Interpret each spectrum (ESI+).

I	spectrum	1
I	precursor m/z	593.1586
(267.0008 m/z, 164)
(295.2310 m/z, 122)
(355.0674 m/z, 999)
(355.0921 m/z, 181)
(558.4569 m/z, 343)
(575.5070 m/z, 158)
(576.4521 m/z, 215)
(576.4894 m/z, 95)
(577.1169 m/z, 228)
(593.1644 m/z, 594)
Likely siloxane background ion. A better scan would help confirm this. (p = 0.93). Eluted at 233 s.

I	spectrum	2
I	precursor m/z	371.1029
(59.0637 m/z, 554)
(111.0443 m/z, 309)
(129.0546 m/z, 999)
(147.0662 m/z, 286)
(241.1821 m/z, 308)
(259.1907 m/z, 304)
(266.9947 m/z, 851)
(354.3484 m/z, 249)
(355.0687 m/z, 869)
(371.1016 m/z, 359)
Likely siloxane background ion. (p = 0.95). Eluted at 235 s.

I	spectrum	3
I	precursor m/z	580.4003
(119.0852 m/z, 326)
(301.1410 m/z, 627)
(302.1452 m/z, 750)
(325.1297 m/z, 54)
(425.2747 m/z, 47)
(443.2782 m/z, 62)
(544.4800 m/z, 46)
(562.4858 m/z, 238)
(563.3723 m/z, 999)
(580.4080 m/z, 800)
Neutral losses: NH3 to 563.3723. Low-mass fragments fit 119.0852 C9H11+. Formula: undetermined. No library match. Eluted at 235 s.

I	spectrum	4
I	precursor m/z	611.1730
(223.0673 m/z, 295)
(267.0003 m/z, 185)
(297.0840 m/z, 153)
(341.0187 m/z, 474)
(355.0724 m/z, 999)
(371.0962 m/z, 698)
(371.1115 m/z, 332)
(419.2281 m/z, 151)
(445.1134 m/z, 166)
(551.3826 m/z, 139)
Likely siloxane background ion. A better scan would help confirm this. (p = 0.91). Eluted at 235 s.

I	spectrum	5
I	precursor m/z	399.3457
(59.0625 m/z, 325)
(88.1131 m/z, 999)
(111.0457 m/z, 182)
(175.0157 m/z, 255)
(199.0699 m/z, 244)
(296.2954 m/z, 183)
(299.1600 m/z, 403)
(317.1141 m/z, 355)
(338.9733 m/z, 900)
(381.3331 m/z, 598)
Best ion formula, uncertain: C24H47O4+. This spectrum alone may not be enough to confirm it. Eluted at 238 s.

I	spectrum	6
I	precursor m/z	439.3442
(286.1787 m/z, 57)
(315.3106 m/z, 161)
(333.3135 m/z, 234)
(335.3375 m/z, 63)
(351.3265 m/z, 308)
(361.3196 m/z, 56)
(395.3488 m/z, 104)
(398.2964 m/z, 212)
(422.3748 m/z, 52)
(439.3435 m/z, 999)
Formula: undetermined. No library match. Eluted at 238 s.

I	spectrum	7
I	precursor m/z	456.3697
(315.3134 m/z, 109)
(333.3189 m/z, 313)
(335.3372 m/z, 96)
(351.3259 m/z, 549) [C23H43O2+]
(361.3076 m/z, 85) [C24H41O2+ (loss of C2H9NO3)]
(395.3572 m/z, 89)
(415.2753 m/z, 481)
(421.3332 m/z, 106) [C26H45O4+ (loss of H2O + NH3)]
(439.3406 m/z, 999) [C26H47O5+ (loss of NH3)]
(456.3697 m/z, 550) [precursor]
Likely formula C26H46O5 ([M+NH4]+, ion C26H50NO5+). A better scan would help confirm this. (p = 0.89). Eluted at 240 s.
Chance of each structure for C26H46O5 [M+NH4]+: CCCCCCCCCCCCCCCCCC=C1CC(CO)(COC(C)=O)OC1=O (0.37); none of these (0.63)

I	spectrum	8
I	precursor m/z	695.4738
(219.1739 m/z, 744) [C15H23O+]
(242.1132 m/z, 47) [C10H16N3O4+]
(413.2620 m/z, 48) [C21H37N2O6+]
(415.2634 m/z, 45) [C29H35O2+]
(460.2859 m/z, 44) [C30H38NO3+]
(580.5408 m/z, 999)
(622.3939 m/z, 51)
(678.4480 m/z, 362) [C40H60N3O6+ (loss of NH3)]
(678.5362 m/z, 41)
(695.4713 m/z, 651) [precursor]
Best ion formula, uncertain: C40H63N4O6+. (p = 0.67). Eluted at 241 s.

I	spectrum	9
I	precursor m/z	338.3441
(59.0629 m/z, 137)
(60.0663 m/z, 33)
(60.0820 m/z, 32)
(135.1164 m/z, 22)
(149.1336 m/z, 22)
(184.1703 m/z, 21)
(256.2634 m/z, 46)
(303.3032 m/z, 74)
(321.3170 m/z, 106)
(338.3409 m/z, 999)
The ion is C22H44NO+. Eluted at 243 s.

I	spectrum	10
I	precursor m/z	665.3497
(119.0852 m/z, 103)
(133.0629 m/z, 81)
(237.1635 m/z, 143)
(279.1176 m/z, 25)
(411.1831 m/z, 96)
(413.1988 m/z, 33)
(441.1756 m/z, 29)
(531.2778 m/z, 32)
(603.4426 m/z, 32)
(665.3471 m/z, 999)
Low-mass fragments fit 119.0852 C9H11+. Formula: undetermined. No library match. Eluted at 253 s.

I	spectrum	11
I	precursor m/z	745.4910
(163.1114 m/z, 33) [C11H15O+]
(219.1745 m/z, 762) [C15H23O+]
(672.4017 m/z, 31) [C40H54N3O6+ (loss of C4H11N)]
(728.4642 m/z, 141) [C44H62N3O6+ (loss of NH3)]
(745.4913 m/z, 999) [precursor]
[M+NH4]+ of C44H61N3O6; best candidate, uncertain: CC(C)(C)c1cc(Cn2c(=O)n(Cc3cc(C(C)(C)C)c(O)c(C(C)(C)C)c3)c(=O)n(Cc3cc(C(C)(C)C)c(O)c(C(C)(C)C)c3)c2=O)ccc1O. Class: Benzene and substituted derivatives. (p = 0.67). Eluted at 254 s.
Chance of each structure for C44H61N3O6 [M+NH4]+: CC(C)(C)c1cc(Cn2c(=O)n(Cc3cc(C(C)(C)C)c(O)c(C(C)(C)C)c3)c(=O)n(Cc3cc(C(C)(C)C)c(O)c(C(C)(C)C)c3)c2=O)ccc1O (0.67); none of these (0.33)

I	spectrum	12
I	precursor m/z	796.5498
(184.0726 m/z, 39) [C5H15NO4P+]
(613.4805 m/z, 110)
(737.4732 m/z, 140) [C41H70O9P+ (loss of C3H9N)]
(778.5389 m/z, 173) [C44H77NO8P+ (loss of H2O)]
(796.5457 m/z, 999) [precursor]
Best ion formula, uncertain: C44H79NO9P+. (p = 0.58). Eluted at 260 s.

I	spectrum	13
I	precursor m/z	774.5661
(184.0727 m/z, 196) [C5H15NO4P+]
(756.5557 m/z, 999) [C42H79NO8P+ (loss of H2O)]
(774.5663 m/z, 620) [precursor]
A weak lead: PC 34:2;O, C42H80NO9P, [M+H]+. A better scan would help confirm this. (p = 0.70). Eluted at 262 s.

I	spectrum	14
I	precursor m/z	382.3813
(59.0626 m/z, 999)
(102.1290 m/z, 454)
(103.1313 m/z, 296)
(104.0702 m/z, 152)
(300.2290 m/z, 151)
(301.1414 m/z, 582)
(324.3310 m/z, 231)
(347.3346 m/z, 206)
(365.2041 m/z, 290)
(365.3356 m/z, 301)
Low-mass fragments fit 104.0702 C4H10NO2+. Formula: undetermined. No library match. Eluted at 266 s.

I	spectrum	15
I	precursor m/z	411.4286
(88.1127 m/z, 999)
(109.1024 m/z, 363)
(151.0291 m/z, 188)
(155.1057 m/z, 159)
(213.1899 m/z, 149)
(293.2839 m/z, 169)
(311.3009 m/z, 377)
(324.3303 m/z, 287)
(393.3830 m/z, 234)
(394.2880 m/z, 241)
Low-mass fragments fit 88.1127 C5H14N+. Formula: undetermined. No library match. Eluted at 267 s.

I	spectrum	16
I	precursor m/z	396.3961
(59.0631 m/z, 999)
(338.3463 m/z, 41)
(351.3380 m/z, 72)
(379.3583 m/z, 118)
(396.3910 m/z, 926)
Best ion formula, uncertain: C24H50N3O+. This ion alone may not settle the call. Eluted at 271 s.

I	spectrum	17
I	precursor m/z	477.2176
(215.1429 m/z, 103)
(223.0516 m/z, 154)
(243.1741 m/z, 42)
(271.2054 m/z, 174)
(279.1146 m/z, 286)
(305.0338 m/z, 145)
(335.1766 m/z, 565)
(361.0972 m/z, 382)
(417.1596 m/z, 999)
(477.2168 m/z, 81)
Ranked ion formulas (unconfirmed): C29H34O4P+ (96% of fragment height). The first would be C29H33O4P as [M+H]+. If C29H34O4P+: fragment formulas: 417.1596 C26H26O3P+, 361.0972 C22H18O3P+, 305.0338 C18H10O3P+, 271.2054 C19H27O+, 243.1741 C17H23O+, 223.0516 C11H12O3P+, 215.1429 C15H19O+. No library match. Eluted at 274 s.

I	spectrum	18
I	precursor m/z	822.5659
(184.0729 m/z, 154) [C5H15NO4P+]
(763.4898 m/z, 39) [C43H72O9P+ (loss of C3H9N)]
(804.5555 m/z, 730) [C46H79NO8P+ (loss of H2O)]
(822.5652 m/z, 999) [precursor]
Probably PC 38:6;O, C46H80NO9P, as [M+H]+. (p = 0.83). Eluted at 275 s.

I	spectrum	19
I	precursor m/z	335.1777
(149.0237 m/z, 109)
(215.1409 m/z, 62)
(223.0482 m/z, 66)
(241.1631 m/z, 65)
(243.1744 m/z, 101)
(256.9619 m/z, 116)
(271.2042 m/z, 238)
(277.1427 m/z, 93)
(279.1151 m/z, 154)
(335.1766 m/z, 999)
Neutral losses: C4H8 to 279.1151. Formula: undetermined. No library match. Eluted at 276 s.

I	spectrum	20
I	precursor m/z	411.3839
(67.0539 m/z, 52) [C5H7+]
(109.1019 m/z, 489) [C8H13+]
(127.1130 m/z, 79)
(267.2662 m/z, 109) [C18H35O+]
(297.2663 m/z, 34)
(348.2970 m/z, 37)
(393.3596 m/z, 54)
(393.3770 m/z, 101)
(394.2834 m/z, 49)
(411.3808 m/z, 999) [precursor]
The ion is C26H51O3+. A better scan would help confirm this. (p = 0.97). Eluted at 276 s.

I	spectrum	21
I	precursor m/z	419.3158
(71.0877 m/z, 152)
(85.1012 m/z, 127) [C6H13+]
(127.1477 m/z, 141) [C9H19+]
(149.0222 m/z, 731) [C8H5O3+]
(167.0341 m/z, 63) [C8H7O4+]
(275.1638 m/z, 184) [C17H23O3+]
(293.1765 m/z, 192) [C17H25O4+]
(337.1904 m/z, 62)
(363.0946 m/z, 57)
(419.3160 m/z, 999) [precursor]
Likely Diisononyl phthalate, CC(C)CCCCCCOC(=O)c1ccccc1C(=O)OCCCCCCC(C)C or a close isomer (C26H42O4, [M+H]+). Class: Benzene and substituted derivatives. (p = 0.74). Eluted at 276 s.
Chance of each structure for C26H42O4 [M+H]+: Diisononyl phthalate, CC(C)CCCCCCOC(=O)c1ccccc1C(=O)OCCCCCCC(C)C (0.74); Bis(3,5,5-trimethylhexyl) phthalate, CC(CCOC(=O)c1ccccc1C(=O)OCCC(C)CC(C)(C)C)CC(C)(C)C (0.08); none of these (0.18)

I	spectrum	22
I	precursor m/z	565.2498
(223.0526 m/z, 123)
(271.2063 m/z, 45) [C19H27O+]
(279.1138 m/z, 93)
(335.1785 m/z, 54)
(397.0615 m/z, 37) [C17H19O7P2+]
(453.1246 m/z, 163) [C21H27O7P2+]
(509.1870 m/z, 620) [C25H35O7P2+ (loss of C4H8)]
(565.2484 m/z, 999) [precursor]
Best ion formula, uncertain: C29H43O7P2+. (p = 0.58). Eluted at 281 s.

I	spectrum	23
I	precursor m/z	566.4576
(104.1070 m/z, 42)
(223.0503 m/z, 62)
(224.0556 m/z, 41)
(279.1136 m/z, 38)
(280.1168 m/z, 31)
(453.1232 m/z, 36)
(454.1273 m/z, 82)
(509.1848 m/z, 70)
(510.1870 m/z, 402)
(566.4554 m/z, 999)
Best ion formula, uncertain: C30H65NO6P+. Eluted at 281 s.

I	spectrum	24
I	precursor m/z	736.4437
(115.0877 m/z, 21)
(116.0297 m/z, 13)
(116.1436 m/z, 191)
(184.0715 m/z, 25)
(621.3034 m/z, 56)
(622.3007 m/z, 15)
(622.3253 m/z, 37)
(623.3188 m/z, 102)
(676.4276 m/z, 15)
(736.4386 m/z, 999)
Low-mass fragments fit 116.1436 C7H18N+. Ranked ion formulas (unconfirmed): C43H62NO9+ (69% of fragment height). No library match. Eluted at 285 s.

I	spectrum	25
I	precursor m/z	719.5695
(184.0733 m/z, 290) [C5H15NO4P+]
(301.1410 m/z, 17)
(441.2986 m/z, 55) [C21H46O7P+]
(465.3474 m/z, 30) [C23H50N2O5P+]
(701.5599 m/z, 37) [C39H78N2O6P+ (loss of H2O)]
(719.5717 m/z, 999) [precursor]
Likely formula C39H79N2O7P ([M+H]+, ion C39H80N2O7P+). (p = 0.95). Eluted at 287 s.

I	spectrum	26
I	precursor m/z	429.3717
(137.0957 m/z, 55) [C9H13O+]
(165.0918 m/z, 999) [C10H13O2+]
(179.1124 m/z, 41)
(205.1208 m/z, 92) [C13H17O2+]
(383.3259 m/z, 52)
(429.3758 m/z, 677) [precursor]
Likely formula C29H48O2 ([M+H]+, ion C29H49O2+). Class: Prenol lipids. (p = 0.82). Eluted at 292 s.
Chance of each structure for C29H48O2 [M+H]+: Cc1c(C)c2c(c(C)c1O)CCC(C)(C=CCC(C)CCCC(C)CCCC(C)C)O2 (0.19); Cc1c(C)c2c(c(C)c1O)CCC(C)(CCCC(C)CCCC(C)CCC1CC1C)O2 (0.05); C=C(C)C(CCC(C)CCCC(C)C)CCC1(C)CCc2c(C)c(O)c(C)c(C)c2O1 (0.04); CCCCCCCCCCCCCC=CCC1(C)CCc2c(C)c(O)c(C)c(C)c2O1 (0.03); none of these (0.69)

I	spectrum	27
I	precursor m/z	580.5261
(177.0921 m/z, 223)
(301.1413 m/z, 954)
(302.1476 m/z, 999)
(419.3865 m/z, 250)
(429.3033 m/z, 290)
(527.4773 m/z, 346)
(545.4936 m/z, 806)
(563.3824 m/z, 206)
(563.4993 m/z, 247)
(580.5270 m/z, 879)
Neutral losses: NH3 to 563.4993. Formula: undetermined. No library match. Eluted at 292 s.

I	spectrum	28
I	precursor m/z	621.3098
(223.0507 m/z, 23)
(271.2056 m/z, 15) [C19H27O+]
(279.1154 m/z, 22)
(335.1785 m/z, 24)
(377.0905 m/z, 14) [C15H23O7P2+]
(453.1252 m/z, 40) [C21H27O7P2+]
(509.1848 m/z, 151) [C25H35O7P2+]
(535.2410 m/z, 12)
(565.2473 m/z, 170) [C29H43O7P2+ (loss of C4H8)]
(621.3129 m/z, 999) [precursor]
Best ion formula, uncertain: C33H51O7P2+. (p = 0.62). Eluted at 295 s.
Chance of each structure for C33H50O7P2 [M+H]+: CC(C)(C)c1ccc(OP2OCC3(CO2)COP(=O)(Oc2ccc(C(C)(C)C)cc2C(C)(C)C)OC3)c(C(C)(C)C)c1 (0.39); none of these (0.61)

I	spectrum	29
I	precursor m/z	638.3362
(453.1220 m/z, 47) [C21H27O7P2+]
(509.1869 m/z, 170) [C25H35O7P2+]
(565.2495 m/z, 181) [C29H43O7P2+ (loss of C4H11N)]
(621.3124 m/z, 999) [C33H51O7P2+ (loss of NH3)]
(638.3398 m/z, 200) [precursor]
Best ion formula, uncertain: C33H54NO7P2+. (p = 0.59). Eluted at 296 s.
Chance of each structure for C33H50O7P2 [M+NH4]+: CC(C)(C)c1ccc(OP2OCC3(CO2)COP(=O)(Oc2ccc(C(C)(C)C)cc2C(C)(C)C)OC3)c(C(C)(C)C)c1 (0.39); none of these (0.61)

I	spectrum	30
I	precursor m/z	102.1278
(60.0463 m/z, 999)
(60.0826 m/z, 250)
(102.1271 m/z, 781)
Best ion formula, uncertain: C6H16N+. Eluted at 296 s.

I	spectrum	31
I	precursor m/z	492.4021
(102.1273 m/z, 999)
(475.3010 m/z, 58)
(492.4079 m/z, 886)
Best ion formula, uncertain: C30H54NO4+. A better scan would help confirm this. (p = 0.70). Eluted at 298 s.

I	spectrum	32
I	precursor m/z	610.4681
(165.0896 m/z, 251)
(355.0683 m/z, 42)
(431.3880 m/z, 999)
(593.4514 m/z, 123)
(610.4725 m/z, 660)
Ranked ion formulas (unconfirmed): C35H64NO7+ (57% of fragment height). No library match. Eluted at 298 s.

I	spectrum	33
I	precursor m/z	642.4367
(105.0709 m/z, 100) [C8H9+]
(385.2935 m/z, 60) [C22H41O5+]
(505.3520 m/z, 95) [C30H49O6+]
(625.4128 m/z, 999) [C38H57O7+ (loss of NH3)]
(642.4371 m/z, 599) [precursor]
Best ion formula, uncertain: C38H60NO7+. (p = 0.51). Eluted at 298 s.
Chance of each structure for C38H56O7 [M+NH4]+: CCCCCCCCCCCCCCCC(=O)OCC(O)C1OC(c2ccc(C)cc2)OC2COC(c3ccc(C)cc3)OC21 (in silico) (0.10); none of these (0.90)

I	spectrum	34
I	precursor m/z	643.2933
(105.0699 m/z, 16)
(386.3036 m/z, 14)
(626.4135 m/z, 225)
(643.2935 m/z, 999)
The ion is C33H50NaO7P2+. This ion alone may not settle the call. Eluted at 298 s.

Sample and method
This injection: run type: pooled QC; method: reversed-phase LC-MS QTOF positive mode
Data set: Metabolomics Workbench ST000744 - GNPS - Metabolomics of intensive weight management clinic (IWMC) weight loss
